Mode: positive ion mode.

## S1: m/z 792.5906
184.0641	100
315.3640	33
651.5941	21	C44H77NO2+•
521.4750	17
314.3141	16
775.5140	8
264.1920	8
95.0170	6
519.3940	6	C32H56O3P+
109.0780	4
124.9080	4
185.0460	4
495.3160	4
612.8390	4
Annotation: Tentatively the lipid PC 38:4 (C46H84NO8P, [M+H-H2O]+). This scan alone may not settle the call. Estimated probability 0.69. Elutes at 2468 s.

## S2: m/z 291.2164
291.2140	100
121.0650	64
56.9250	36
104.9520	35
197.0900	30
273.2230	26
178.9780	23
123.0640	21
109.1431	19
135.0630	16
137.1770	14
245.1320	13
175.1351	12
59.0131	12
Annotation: Unassigned. Elutes at 2469 s.

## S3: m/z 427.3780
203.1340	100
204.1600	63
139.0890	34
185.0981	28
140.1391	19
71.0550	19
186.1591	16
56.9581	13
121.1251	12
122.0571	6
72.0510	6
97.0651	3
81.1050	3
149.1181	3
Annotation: Ion formula C26H51O4+; adduct and structure open. This scan alone may not settle the call. Some main peaks are unassigned, so the spectrum may be mixed. Elutes at 2469 s.

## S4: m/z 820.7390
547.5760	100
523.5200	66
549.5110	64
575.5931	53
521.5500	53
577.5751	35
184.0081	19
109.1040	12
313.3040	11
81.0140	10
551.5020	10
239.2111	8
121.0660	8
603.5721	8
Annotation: Ion formula probably C51H98NO6+. Elutes at 2469 s.

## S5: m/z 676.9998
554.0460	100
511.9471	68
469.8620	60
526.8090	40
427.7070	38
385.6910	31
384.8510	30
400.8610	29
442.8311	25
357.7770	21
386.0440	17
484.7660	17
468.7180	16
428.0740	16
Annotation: Reads as inorganic or metal-containing ion. Estimated probability 0.65. Elutes at 2469 s.

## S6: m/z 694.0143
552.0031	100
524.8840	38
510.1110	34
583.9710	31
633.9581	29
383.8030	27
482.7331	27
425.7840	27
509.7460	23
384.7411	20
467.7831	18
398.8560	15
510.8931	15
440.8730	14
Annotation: Reads as inorganic or metal-containing ion. Estimated probability 0.65. Elutes at 2469 s.

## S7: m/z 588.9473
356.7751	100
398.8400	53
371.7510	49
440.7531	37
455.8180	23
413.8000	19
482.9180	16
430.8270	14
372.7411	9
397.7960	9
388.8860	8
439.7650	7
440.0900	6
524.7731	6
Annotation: Reads as inorganic or metal-containing ion. Estimated probability 0.65. Elutes at 2469 s.

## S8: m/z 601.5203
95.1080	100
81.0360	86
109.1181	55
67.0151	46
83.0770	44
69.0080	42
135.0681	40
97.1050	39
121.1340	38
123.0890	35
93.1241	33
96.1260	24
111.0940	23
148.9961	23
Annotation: Unknown. Elutes at 2470 s.

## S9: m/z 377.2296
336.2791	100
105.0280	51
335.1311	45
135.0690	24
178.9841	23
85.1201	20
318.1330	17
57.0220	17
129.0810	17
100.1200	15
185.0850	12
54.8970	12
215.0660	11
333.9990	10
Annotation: No annotation. Elutes at 2470 s.

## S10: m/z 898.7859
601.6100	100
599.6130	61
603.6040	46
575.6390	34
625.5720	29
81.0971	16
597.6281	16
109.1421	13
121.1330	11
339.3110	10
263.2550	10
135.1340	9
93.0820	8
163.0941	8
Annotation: Ion formula probably C57H104NO6+. Elutes at 2470 s.

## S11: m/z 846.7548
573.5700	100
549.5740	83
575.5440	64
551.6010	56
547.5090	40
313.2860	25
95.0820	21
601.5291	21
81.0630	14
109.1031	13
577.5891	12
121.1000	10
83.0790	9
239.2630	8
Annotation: Ion formula probably C53H100NO6+. Elutes at 2470 s.

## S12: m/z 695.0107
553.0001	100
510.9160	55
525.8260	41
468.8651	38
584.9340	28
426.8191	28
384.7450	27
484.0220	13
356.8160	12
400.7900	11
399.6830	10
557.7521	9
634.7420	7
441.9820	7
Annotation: Reads as inorganic or metal-containing ion. Estimated probability 0.65. Elutes at 2470 s.

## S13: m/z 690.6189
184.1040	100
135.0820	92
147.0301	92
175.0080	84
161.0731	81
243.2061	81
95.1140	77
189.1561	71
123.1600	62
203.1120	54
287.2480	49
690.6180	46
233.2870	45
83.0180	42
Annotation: Ion formula C47H80NO2+; adduct and structure open. This scan alone may not settle the call. Some main peaks are unassigned, so the spectrum may be mixed. Elutes at 2470 s.

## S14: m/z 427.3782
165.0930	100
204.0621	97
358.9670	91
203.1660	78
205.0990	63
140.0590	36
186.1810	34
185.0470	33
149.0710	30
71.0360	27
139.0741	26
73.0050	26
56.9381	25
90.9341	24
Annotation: Ion formula C26H51O4+; adduct and structure open. This scan alone may not settle the call. Some main peaks are unassigned, so the spectrum may be mixed. Elutes at 2470 s.

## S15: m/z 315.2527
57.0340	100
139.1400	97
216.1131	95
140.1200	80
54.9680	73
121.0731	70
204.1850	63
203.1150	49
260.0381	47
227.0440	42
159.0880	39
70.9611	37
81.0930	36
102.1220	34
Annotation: Ion formula probably C18H35O4+. Some main peaks are unassigned, so the spectrum may be mixed. Elutes at 2471 s.

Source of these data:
Organism or sample type: Homo sapiens
MS platform: Orbitrap Eclipse
Study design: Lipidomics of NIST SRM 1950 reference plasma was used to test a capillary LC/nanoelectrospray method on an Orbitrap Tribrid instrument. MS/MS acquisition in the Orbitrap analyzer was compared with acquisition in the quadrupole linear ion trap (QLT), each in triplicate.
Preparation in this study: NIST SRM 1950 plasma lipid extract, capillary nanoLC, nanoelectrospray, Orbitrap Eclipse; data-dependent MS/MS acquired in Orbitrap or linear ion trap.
Sample: material: plasma (NIST SRM 1950 reference material); method: MS/MS in quadrupole linear ion trap
Data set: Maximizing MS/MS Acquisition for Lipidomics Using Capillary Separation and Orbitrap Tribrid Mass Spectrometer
